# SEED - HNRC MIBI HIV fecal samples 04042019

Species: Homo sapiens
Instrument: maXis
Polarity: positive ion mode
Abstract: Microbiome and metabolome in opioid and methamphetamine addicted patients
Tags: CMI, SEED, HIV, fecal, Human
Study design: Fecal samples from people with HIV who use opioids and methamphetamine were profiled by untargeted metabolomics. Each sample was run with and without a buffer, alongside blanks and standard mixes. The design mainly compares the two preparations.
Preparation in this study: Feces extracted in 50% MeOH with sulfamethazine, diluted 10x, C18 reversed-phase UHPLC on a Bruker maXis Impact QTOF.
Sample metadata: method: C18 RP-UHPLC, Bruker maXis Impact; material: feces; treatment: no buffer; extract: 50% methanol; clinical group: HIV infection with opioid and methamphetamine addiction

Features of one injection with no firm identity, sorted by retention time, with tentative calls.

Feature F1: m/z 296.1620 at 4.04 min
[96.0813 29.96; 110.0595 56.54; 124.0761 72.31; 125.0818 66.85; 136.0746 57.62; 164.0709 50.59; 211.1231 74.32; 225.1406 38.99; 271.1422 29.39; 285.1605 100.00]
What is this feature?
Low-mass fragments fit 125.0818 C5H9N4+, 124.0761 C7H10NO+, 96.0813 C6H10N+.

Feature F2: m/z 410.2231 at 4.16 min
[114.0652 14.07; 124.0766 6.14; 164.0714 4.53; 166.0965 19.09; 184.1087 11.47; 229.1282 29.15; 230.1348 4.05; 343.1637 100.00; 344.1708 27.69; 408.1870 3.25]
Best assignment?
Low-mass fragments fit 166.0965 C8H12N3O+, 114.0652 C4H8N3O+.

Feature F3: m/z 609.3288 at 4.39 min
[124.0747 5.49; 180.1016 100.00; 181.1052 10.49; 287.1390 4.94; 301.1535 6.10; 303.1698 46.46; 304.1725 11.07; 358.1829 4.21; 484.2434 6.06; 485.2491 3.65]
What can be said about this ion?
Ion C33H45N4O7+, likely [M+H]+ of C33H44N4O7; structure open. Likely class: Tetrapyrroles and derivatives.
Peak formulas, by exact mass: 124.0747: C7H10NO+; 180.1016: C10H14NO2+; 287.1390: C16H19N2O3+; 301.1535: C17H21N2O3+; 303.1698: C17H23N2O3+; 484.2434: C26H34N3O6+
Structure candidates for C33H44N4O7 [M+H]+, most likely first: 0.30 CCC1=C(C)C(Cc2[nH]c(Cc3[nH]c(CC4NC(=O)C(C)=C4CCO)c(C)c3CCC(=O)O)c(CCC(=O)O)c2C)NC1=O; 0.04 CC=C1C(=O)NC(Cc2[nH]c(Cc3[nH]c(=CC4NC(=O)C(C)C4CC)c(=CO)c3CCC(=O)O)c(CCC(=O)O)c2C)C1C; 0.04 CCC1C(=O)NC(Cc2[nH]c(Cc3[nH]c(C=C4NC(=O)C(C)C4CC)c(C)c3CCC(=O)O)c(CCC(=O)O)c2C)C1=CO; 0.62 not listed
